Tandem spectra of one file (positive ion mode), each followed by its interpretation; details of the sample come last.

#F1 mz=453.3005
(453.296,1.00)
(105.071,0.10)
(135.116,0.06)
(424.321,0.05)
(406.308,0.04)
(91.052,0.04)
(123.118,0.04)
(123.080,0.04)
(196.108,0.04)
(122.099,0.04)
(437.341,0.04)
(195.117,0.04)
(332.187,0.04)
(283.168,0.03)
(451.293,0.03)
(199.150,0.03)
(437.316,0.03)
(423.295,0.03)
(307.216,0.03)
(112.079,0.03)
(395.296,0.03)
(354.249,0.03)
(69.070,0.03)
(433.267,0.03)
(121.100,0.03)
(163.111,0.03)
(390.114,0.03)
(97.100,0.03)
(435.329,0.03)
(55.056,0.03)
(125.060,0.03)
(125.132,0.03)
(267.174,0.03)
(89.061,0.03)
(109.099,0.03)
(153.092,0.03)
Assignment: Fragments with one fitting formula: 125.132 C9H17+, 121.100 C9H13+, 97.100 C7H13+, 69.070 C5H9+. Eluted at 605 s.

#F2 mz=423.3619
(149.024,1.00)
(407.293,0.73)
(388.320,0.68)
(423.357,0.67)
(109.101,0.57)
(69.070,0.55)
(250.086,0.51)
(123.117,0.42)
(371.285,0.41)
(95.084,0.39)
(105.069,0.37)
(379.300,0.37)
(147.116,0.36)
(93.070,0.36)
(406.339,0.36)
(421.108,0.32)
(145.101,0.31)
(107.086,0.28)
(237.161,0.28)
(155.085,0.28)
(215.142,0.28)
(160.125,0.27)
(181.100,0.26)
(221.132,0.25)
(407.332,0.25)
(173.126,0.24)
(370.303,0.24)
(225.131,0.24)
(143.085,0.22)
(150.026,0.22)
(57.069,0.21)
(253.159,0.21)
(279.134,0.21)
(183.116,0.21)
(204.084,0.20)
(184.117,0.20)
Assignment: Mass differences fit H2O + NH3 to 388.320. Fragments with one fitting formula: 155.085 C12H11+, 147.116 C11H15+, 145.101 C11H13+, 143.085 C11H11+, 123.117 C9H15+, 109.101 C8H13+, 107.086 C8H11+, 105.069 C8H9+, 93.070 C7H9+, 69.070 C5H9+, 57.069 C4H9+. Eluted at 606 s.

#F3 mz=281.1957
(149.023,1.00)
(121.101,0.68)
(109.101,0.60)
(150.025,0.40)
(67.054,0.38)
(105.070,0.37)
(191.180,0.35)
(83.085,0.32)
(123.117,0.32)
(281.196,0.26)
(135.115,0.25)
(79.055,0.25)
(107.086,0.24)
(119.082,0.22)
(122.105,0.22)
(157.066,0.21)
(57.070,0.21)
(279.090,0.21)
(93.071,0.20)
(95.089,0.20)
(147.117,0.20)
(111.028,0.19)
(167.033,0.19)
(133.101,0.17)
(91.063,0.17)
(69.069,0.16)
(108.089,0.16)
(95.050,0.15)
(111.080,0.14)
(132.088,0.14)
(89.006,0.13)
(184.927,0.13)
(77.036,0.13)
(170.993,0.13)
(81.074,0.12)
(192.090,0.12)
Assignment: Fragments with one fitting formula: 107.086 C8H11+, 95.050 C6H7O+, 69.069 C5H9+, 67.054 C5H7+, 57.070 C4H9+. Eluted at 608 s.

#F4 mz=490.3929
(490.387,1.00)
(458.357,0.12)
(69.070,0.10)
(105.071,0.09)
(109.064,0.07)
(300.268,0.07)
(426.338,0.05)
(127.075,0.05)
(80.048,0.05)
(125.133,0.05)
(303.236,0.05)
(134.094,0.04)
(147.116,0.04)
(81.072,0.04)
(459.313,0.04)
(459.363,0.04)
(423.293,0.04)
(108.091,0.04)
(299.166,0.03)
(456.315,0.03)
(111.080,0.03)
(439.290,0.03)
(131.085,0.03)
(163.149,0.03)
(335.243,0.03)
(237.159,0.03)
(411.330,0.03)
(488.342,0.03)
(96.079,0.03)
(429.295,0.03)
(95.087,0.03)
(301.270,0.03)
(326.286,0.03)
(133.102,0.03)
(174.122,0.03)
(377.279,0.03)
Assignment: Best ion formula, uncertain: C30H52NO4+. Eluted at 609 s.

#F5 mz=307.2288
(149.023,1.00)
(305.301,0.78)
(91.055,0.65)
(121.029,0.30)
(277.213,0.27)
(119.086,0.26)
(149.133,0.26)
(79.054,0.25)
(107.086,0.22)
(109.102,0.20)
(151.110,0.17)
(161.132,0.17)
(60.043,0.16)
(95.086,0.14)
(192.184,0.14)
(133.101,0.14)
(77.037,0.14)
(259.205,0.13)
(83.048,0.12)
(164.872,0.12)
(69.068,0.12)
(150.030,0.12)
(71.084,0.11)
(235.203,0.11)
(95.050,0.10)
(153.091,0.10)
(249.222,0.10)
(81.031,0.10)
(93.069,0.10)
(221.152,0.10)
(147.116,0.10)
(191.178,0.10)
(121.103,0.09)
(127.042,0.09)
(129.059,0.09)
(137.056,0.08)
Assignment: Best ion formula, uncertain: C19H31O3+. A better scan would help confirm this. Eluted at 609 s.

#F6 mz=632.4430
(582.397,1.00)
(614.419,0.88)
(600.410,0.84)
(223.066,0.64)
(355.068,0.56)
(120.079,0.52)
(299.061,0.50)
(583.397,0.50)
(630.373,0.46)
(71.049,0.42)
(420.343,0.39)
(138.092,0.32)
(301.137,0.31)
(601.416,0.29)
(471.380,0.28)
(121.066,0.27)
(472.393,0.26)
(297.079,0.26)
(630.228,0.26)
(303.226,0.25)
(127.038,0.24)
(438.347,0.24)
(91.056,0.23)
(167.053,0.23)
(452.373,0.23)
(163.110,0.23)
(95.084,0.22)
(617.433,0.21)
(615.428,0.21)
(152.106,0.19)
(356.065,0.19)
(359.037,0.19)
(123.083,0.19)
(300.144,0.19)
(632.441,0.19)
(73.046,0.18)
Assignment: Mass differences fit CH4O to 600.410, C6H12O6 to 452.373. Fragments with one fitting formula: 138.092 C8H12NO+. Eluted at 610 s.

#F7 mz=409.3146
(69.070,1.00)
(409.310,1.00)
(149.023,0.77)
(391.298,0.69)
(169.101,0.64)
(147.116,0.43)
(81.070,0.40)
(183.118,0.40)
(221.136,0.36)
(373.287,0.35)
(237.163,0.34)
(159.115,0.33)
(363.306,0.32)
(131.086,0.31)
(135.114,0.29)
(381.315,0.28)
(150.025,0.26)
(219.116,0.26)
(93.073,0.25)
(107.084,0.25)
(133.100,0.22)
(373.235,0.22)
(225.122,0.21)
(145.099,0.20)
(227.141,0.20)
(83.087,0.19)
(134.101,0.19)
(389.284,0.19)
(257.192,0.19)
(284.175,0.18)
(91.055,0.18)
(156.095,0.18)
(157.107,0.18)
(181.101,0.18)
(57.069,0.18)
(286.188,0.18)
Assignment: Best ion formula, uncertain: C28H41O2+. Eluted at 610 s.

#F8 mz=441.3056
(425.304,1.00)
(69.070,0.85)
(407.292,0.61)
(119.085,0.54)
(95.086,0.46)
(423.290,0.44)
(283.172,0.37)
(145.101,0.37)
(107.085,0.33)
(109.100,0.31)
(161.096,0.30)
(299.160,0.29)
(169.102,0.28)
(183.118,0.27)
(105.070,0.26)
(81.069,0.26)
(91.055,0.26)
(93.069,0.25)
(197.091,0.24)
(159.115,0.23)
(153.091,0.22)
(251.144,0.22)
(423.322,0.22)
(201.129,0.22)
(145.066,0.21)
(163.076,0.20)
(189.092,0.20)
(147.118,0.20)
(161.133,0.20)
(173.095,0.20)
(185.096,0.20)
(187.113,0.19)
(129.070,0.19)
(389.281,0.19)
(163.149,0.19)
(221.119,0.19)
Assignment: Best ion formula, uncertain: C28H41O4+. This spectrum alone may not be enough to confirm it. Confidence 0.67. Eluted at 612 s.
Peak formulas, by exact mass: 69.070 C5H9+ | 81.069 C6H9+ | 91.055 C7H7+ | 93.069 C7H9+ | 95.086 C7H11+ | 105.070 C8H9+ | 107.085 C8H11+ | 109.100 C8H13+ | 119.085 C9H11+ | 129.070 C10H9+ | 145.101 C11H13+ | 153.091 C9H13O2+ | 161.096 C11H13O+ | 161.133 C12H17+ | 163.076 C10H11O2+ | 173.095 C12H13O+ | 183.118 C14H15+ | 185.096 C13H13O+ | 187.113 C13H15O+ | 189.092 C12H13O2+ | 251.144 C18H19O+ | 423.290 C28H39O3+

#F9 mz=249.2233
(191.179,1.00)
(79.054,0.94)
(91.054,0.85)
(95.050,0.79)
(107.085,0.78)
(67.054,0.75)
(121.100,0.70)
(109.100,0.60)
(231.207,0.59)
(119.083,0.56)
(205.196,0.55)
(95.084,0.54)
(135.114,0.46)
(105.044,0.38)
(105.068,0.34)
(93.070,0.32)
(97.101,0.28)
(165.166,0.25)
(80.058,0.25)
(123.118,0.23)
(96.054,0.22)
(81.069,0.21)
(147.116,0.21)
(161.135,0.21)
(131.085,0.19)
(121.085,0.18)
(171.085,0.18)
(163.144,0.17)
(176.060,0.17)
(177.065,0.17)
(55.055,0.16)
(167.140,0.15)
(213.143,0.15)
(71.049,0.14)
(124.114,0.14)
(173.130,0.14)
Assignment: C17H29O+; most likely C17H28O as [M+H]+. No structure assigned. Confidence 0.84. Eluted at 614 s.
Peak formulas, by exact mass: 67.054 C5H7+ | 71.049 C4H7O+ | 79.054 C6H7+ | 81.069 C6H9+ | 91.054 C7H7+ | 93.070 C7H9+ | 95.050 C6H7O+ | 95.084 C7H11+ | 97.101 C7H13+ | 107.085 C8H11+ | 109.100 C8H13+ | 121.100 C9H13+ | 131.085 C10H11+ | 147.116 C11H15+ | 191.179 C14H23+ | 205.196 C15H25+
Structure candidates for C17H28O [M+H]+, most likely first: 28% heptadeca-5,8,11-trien-2-one, CCCCCC=CCC=CCC=CCCC(C)=O | 72% something else

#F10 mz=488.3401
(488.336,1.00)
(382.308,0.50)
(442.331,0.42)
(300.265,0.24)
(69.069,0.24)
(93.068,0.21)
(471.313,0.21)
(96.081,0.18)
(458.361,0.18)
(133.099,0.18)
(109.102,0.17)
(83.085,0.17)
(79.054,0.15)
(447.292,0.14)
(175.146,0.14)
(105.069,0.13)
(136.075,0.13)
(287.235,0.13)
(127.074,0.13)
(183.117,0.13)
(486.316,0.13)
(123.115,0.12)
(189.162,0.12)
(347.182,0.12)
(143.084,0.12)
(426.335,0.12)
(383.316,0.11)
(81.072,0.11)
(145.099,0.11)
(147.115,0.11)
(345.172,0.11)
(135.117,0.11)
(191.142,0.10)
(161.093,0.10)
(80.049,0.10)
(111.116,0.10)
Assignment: Best ion formula, uncertain: C29H46NO5+. Confidence 0.63. Eluted at 616 s.
Peak formulas, by exact mass: 69.069 C5H9+ | 79.054 C6H7+ | 80.049 C5H6N+ | 83.085 C6H11+ | 96.081 C6H10N+ | 105.069 C8H9+ | 109.102 C8H13+ | 111.116 C8H15+ | 135.117 C10H15+ | 136.075 C8H10NO+ | 143.084 C11H11+ | 183.117 C14H15+ | 191.142 C13H19O+ | 287.235 C20H31O+ | 347.182 C20H27O5+ | 382.308 C26H40NO+ | 383.316 C23H43O4+ | 426.335 C28H44NO2+ | 442.331 C28H44NO3+ | 471.313 C29H43O5+ | 488.336 C29H46NO5+ precursor

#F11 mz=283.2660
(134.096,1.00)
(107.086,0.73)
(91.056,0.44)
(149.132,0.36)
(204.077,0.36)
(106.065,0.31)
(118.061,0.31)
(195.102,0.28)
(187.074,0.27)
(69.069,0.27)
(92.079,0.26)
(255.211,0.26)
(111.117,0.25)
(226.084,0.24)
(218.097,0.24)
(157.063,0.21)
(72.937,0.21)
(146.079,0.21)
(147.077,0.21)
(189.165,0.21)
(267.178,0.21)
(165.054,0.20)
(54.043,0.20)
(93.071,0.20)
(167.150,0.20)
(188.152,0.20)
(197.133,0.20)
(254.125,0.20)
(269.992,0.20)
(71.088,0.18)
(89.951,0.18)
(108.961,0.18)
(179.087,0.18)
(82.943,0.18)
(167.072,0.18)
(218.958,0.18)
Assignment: Best ion formula, uncertain: C18H35O2+. Some main peaks are unassigned, so the spectrum may be mixed. Eluted at 616 s.

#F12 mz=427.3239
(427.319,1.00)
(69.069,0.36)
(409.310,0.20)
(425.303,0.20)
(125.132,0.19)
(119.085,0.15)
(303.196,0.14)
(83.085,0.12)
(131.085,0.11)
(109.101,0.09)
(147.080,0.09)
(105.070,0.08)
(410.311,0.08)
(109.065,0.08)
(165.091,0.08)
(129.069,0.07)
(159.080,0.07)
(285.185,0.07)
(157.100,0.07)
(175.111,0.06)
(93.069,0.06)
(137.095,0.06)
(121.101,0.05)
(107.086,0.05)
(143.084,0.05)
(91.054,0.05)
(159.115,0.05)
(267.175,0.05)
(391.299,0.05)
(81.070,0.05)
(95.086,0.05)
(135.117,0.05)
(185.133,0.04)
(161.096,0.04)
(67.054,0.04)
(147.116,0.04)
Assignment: Composition C28H43O3+; not identified further. A better scan would help confirm this. Confidence 0.93. Eluted at 618 s.
Peak formulas, by exact mass: 67.054 C5H7+ | 69.069 C5H9+ | 81.070 C6H9+ | 83.085 C6H11+ | 91.054 C7H7+ | 93.069 C7H9+ | 95.086 C7H11+ | 105.070 C8H9+ | 107.086 C8H11+ | 109.065 C7H9O+ | 109.101 C8H13+ | 119.085 C9H11+ | 121.101 C9H13+ | 125.132 C9H17+ | 129.069 C10H9+ | 131.085 C10H11+ | 135.117 C10H15+ | 147.080 C10H11O+ | 147.116 C11H15+ | 157.100 C12H13+ | 159.080 C11H11O+ | 161.096 C11H13O+ | 165.091 C10H13O2+ | 175.111 C12H15O+ | 185.133 C14H17+ | 267.175 C19H23O+ | 285.185 C19H25O2+ | 303.196 C19H27O3+ | 391.299 C28H39O+ | 409.310 C28H41O2+ | 427.319 C28H43O3+ precursor

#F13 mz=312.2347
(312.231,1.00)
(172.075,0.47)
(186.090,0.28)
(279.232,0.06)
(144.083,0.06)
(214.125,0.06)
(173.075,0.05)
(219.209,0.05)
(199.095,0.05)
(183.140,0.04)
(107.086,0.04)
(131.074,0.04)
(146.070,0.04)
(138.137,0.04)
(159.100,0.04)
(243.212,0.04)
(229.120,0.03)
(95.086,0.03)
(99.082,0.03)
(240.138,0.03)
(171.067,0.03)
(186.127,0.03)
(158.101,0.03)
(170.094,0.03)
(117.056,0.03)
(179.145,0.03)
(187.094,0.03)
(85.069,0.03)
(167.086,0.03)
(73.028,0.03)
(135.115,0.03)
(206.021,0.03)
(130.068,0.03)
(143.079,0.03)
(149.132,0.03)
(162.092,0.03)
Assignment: C21H30NO+; most likely C21H29NO as [M+H]+. No structure assigned. Confidence 0.83. Eluted at 624 s.
Peak formulas, by exact mass: 95.086 C7H11+ | 107.086 C8H11+ | 149.132 C11H17+ | 162.092 C10H12NO+ | 167.086 C13H11+ | 172.075 C11H10NO+ | 186.090 C12H12NO+ | 186.127 C13H16N+ | 240.138 C16H18NO+ | 243.212 C18H27+ | 312.231 C21H30NO+ precursor
Structure candidates for C21H29NO [M+H]+, most likely first: 14% Seco-pseudopteroxazole, CC(C)=CCCC(C)C1CCC(C)c2c1cc(C)c1ncoc21 | 6% 1-methyl-2-[(Z)-undec-5-enyl]quinolin-4-one, CCCCCC=CCCCCc1cc(=O)c2ccccc2n1C | 80% something else

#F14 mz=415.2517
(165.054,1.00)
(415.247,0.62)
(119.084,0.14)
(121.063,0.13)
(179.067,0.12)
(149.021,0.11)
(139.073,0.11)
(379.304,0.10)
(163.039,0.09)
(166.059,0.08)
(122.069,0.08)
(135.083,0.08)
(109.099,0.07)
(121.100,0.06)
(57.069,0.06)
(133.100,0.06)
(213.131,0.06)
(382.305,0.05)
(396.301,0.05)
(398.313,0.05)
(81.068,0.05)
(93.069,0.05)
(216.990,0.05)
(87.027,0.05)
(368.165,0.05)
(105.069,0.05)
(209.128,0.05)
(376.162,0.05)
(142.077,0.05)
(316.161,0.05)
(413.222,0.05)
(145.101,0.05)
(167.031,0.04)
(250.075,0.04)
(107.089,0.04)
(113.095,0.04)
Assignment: C25H35O5+; most likely C25H34O5 as [M+H]+. No structure assigned. Confidence 0.74. Eluted at 625 s.
Peak formulas, by exact mass: 57.069 C4H9+ | 93.069 C7H9+ | 105.069 C8H9+ | 113.095 C7H13O+ | 119.084 C9H11+ | 121.100 C9H13+ | 145.101 C11H13+ | 163.039 C9H7O3+ | 165.054 C9H9O3+ | 415.247 C25H35O5+ precursor

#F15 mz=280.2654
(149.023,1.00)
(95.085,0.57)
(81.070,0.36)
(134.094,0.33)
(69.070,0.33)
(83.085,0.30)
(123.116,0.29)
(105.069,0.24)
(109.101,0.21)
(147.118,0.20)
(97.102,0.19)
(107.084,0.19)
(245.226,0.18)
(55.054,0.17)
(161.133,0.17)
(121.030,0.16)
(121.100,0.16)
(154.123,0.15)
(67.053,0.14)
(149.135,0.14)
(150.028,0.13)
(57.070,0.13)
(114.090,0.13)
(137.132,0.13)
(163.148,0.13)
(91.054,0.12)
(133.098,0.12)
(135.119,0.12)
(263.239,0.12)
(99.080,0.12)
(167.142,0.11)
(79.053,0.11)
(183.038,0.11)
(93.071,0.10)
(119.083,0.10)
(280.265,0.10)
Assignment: Composition C18H34NO+; not identified further. Confidence 0.96. Eluted at 629 s.
Peak formulas, by exact mass: 55.054 C4H7+ | 57.070 C4H9+ | 67.053 C5H7+ | 69.070 C5H9+ | 79.053 C6H7+ | 81.070 C6H9+ | 83.085 C6H11+ | 91.054 C7H7+ | 95.085 C7H11+ | 97.102 C7H13+ | 99.080 C6H11O+ | 105.069 C8H9+ | 107.084 C8H11+ | 109.101 C8H13+ | 114.090 C6H12NO+ | 123.116 C9H15+ | 137.132 C10H17+ | 154.123 C9H16NO+ | 163.148 C12H19+ | 167.142 C11H19O+ | 245.226 C18H29+ | 280.265 C18H34NO+ precursor

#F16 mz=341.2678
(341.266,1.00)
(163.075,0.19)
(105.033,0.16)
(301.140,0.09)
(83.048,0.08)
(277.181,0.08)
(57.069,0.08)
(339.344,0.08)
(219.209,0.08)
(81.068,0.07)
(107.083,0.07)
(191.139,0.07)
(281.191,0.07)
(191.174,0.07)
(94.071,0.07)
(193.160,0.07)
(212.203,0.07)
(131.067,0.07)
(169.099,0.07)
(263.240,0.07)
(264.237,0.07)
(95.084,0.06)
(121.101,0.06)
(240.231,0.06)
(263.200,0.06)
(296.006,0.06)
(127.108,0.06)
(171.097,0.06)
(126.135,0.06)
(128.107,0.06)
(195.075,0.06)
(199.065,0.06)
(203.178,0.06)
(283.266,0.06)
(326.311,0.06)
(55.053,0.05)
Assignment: Best ion formula, uncertain: C18H38NaO4+. Another ion of the same compound would help confirm this. Eluted at 631 s.

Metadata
Species: Stachybotrys
Instrument: Xevo G2 Q-Tof
Study design: Saprobic Stachybotrys fungi isolated from semi-arid regions of Brazil were cultured with different additives, likely to induce spirolactam/spirolactone metabolites. Each treatment has a matching blank (medium) sample.
Title: Stachybotrys at
Keywords: spirolactans
MassIVE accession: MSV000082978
